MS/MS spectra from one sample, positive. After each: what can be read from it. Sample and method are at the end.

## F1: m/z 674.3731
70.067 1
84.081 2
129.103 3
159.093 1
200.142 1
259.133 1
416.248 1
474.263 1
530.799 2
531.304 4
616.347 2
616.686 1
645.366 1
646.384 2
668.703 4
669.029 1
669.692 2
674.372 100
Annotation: Fragments with one fitting formula: 129.103 C6H13N2O+, 84.081 C5H10N+. Often a marker: 84.081 (lysine or pipecolate immonium); isomers are possible. Retention time: 5.1 min.

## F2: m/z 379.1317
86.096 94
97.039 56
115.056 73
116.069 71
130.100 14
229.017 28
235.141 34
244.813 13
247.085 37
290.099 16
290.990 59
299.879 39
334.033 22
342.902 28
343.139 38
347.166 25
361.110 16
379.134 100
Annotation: Fragments with one fitting formula: 86.096 C5H12N+. Often a marker: 86.096 (leucine or isoleucine immonium); isomers are possible. Retention time: 5.1 min.

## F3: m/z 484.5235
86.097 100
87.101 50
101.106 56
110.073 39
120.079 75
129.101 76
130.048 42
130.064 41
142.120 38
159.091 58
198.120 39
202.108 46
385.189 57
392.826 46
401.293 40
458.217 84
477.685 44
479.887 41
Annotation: Fragments with one fitting formula: 86.097 C5H12N+. Often a marker: 86.097 (leucine or isoleucine immonium); isomers are possible. Retention time: 5.1 min.

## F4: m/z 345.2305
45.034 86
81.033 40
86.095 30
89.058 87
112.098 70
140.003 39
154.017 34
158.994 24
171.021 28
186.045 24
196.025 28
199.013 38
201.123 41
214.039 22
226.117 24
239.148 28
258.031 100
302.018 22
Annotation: Fragments with one fitting formula: 89.058 C4H9O2+, 86.095 C5H12N+, 45.034 C2H5O+. Often a marker: 89.058 (polyethylene glycol unit), 86.095 (leucine or isoleucine immonium); isomers are possible. Retention time: 5.2 min.

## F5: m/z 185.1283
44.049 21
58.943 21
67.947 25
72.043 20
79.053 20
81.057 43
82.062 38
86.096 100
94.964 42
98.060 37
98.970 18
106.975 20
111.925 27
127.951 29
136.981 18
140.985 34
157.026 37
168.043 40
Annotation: C9H17N2O2+; most likely C9H16N2O2 as [M+H]+. No structure assigned. Some main peaks are unassigned, so the spectrum may be mixed. Retention time: 5.2 min.

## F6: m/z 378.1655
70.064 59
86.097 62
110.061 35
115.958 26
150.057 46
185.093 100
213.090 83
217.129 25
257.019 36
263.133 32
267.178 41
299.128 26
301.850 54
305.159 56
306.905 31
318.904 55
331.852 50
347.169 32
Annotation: Best ion formula, uncertain: C18H24N3O6+. Retention time: 5.2 min.

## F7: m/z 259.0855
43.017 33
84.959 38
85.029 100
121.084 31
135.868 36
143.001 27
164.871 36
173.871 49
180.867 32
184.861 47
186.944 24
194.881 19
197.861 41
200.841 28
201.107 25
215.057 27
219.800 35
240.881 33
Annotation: Fragments with one fitting formula: 85.029 C4H5O2+, 43.017 C2H3O+. Retention time: 5.3 min.

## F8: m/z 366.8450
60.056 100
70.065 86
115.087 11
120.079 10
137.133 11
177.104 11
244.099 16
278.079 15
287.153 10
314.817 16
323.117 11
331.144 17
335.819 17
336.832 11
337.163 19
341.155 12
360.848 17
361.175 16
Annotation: Fragments with one fitting formula: 137.133 C10H17+, 115.087 C5H11N2O+, 70.065 C4H8N+. Often a marker: 70.065 (proline immonium); isomers are possible. Retention time: 5.3 min.

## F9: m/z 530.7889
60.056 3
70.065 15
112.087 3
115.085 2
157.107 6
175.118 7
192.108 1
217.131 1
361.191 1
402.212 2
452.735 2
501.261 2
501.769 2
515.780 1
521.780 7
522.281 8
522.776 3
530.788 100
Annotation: Fragments with one fitting formula: 70.065 C4H8N+. Often a marker: 70.065 (proline immonium); isomers are possible. Retention time: 5.4 min.

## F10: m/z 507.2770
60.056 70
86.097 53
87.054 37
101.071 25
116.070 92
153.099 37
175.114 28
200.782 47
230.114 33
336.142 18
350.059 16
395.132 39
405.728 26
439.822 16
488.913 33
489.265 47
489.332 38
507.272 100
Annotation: Ranked ion formulas (unconfirmed): C20H39N6O9+ (62% of fragment height). Neutral losses: H2O to 489.265. Fragments with one fitting formula: 116.070 C5H10NO2+, 101.071 C4H9N2O+, 86.097 C5H12N+. Often a marker: 86.097 (leucine or isoleucine immonium); isomers are possible. Retention time: 5.4 min.

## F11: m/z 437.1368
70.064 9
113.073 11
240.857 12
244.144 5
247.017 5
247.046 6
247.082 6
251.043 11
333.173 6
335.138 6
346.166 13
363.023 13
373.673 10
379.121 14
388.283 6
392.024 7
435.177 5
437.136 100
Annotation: Fragments with one fitting formula: 70.064 C4H8N+. Often a marker: 70.064 (proline immonium); isomers are possible. Retention time: 5.4 min.

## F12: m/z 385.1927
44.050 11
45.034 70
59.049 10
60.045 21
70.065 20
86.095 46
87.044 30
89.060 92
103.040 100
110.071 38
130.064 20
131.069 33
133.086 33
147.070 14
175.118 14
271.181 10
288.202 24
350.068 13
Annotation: Fragments with one fitting formula: 103.040 C4H7O3+, 89.060 C4H9O2+, 87.044 C4H7O2+, 86.095 C5H12N+, 70.065 C4H8N+, 60.045 C2H6NO+, 59.049 C3H7O+, 45.034 C2H5O+, 44.050 C2H6N+. Often a marker: 89.060 (polyethylene glycol unit), 86.095 (leucine or isoleucine immonium), 70.065 (proline immonium); isomers are possible. Retention time: 5.4 min.

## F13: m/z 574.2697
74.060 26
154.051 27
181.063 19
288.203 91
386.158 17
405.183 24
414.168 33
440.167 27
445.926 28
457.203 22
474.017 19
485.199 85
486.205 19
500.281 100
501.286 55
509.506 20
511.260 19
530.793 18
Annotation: Fragments with one fitting formula: 74.060 C3H8NO+. Retention time: 5.4 min.

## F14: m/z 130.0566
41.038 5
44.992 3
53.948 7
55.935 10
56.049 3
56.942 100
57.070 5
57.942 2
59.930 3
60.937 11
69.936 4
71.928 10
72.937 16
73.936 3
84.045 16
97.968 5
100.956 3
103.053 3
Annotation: Fragments with one fitting formula: 57.070 C4H9+. Retention time: 5.5 min.

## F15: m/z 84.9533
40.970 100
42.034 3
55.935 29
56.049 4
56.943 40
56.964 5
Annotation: Reads as inorganic or metal-containing ion. (p = 0.80). Retention time: 5.6 min.

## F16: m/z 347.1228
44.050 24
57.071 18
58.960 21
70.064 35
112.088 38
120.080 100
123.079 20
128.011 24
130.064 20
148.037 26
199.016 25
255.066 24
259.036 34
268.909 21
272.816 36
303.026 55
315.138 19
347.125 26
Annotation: Fragments with one fitting formula: 70.064 C4H8N+, 57.071 C4H9+, 44.050 C2H6N+. Often a marker: 70.064 (proline immonium); isomers are possible. Retention time: 5.6 min.

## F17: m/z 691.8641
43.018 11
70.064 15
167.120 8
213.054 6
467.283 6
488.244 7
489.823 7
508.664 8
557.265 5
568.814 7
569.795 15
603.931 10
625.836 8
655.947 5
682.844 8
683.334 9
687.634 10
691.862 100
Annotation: Fragments with one fitting formula: 70.064 C4H8N+, 43.018 C2H3O+. Often a marker: 70.064 (proline immonium); isomers are possible. Retention time: 5.6 min.

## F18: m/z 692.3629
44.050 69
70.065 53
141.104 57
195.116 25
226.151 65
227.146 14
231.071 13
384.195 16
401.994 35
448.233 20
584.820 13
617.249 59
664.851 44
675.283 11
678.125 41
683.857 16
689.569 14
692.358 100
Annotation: Fragments with one fitting formula: 70.065 C4H8N+, 44.050 C2H6N+. Often a marker: 70.065 (proline immonium); isomers are possible. Retention time: 5.6 min.

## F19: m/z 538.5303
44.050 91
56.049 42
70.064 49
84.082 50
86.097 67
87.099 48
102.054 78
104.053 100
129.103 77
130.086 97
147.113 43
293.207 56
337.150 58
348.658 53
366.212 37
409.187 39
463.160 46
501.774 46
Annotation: Fragments with one fitting formula: 129.103 C6H13N2O+, 102.054 C4H8NO2+, 86.097 C5H12N+, 70.064 C4H8N+, 56.049 C3H6N+, 44.050 C2H6N+. Often a marker: 86.097 (leucine or isoleucine immonium), 70.064 (proline immonium); isomers are possible. Retention time: 5.6 min.

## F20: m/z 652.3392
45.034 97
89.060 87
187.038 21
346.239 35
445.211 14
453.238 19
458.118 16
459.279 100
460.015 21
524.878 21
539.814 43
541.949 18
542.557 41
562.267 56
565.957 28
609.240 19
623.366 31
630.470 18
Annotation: Fragments with one fitting formula: 89.060 C4H9O2+, 45.034 C2H5O+. Often a marker: 89.060 (polyethylene glycol unit); isomers are possible. Retention time: 5.7 min.

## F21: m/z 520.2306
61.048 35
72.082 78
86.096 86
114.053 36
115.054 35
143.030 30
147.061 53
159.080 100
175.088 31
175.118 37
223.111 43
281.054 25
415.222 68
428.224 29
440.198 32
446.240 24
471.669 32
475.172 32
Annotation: Neutral losses: C2H7N to 475.172. Fragments with one fitting formula: 115.054 C9H7+, 86.096 C5H12N+, 72.082 C4H10N+. Often a marker: 86.096 (leucine or isoleucine immonium); isomers are possible. Retention time: 5.8 min.

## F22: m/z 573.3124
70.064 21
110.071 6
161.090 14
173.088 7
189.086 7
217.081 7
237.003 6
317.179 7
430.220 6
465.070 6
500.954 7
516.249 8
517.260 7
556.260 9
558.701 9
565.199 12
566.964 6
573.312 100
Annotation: Fragments with one fitting formula: 70.064 C4H8N+. Often a marker: 70.064 (proline immonium); isomers are possible. Retention time: 5.8 min.

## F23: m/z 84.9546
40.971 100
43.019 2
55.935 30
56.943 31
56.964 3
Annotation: Reads as inorganic or metal-containing ion. (p = 0.80). Retention time: 5.9 min.

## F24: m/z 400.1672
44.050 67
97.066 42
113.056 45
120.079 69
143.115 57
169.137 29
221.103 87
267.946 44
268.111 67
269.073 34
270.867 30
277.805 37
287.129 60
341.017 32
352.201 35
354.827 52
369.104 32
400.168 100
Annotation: [M+H]+ of C21H25N3O3S, probably Quetiapine Sulfoxide, [O-][S+]1c2ccccc2N=C(N2CCN(CCOCCO)CC2)c2ccccc21. Retention time: 5.9 min.

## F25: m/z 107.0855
55.017 31
55.043 2
56.943 16
62.982 36
63.023 19 C5H3+ (loss of C3H8)
64.977 23
77.039 100 C6H5+ (loss of C2H6)
79.056 6
80.050 40
88.964 6
91.053 90 C7H7+ (loss of CH4)
Annotation: Best ion formula, uncertain: C8H11+. This spectrum alone may not be enough to confirm it. (p = 0.84). Retention time: 5.9 min.

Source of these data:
Organism: Homo sapiens
Instrument: 6545 Q-TOF LC/MS
Study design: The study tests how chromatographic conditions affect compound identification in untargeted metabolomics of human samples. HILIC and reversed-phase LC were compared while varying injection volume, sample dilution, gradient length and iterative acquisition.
Method: reversed-phase LC
Dose: 5 uL injection
Study: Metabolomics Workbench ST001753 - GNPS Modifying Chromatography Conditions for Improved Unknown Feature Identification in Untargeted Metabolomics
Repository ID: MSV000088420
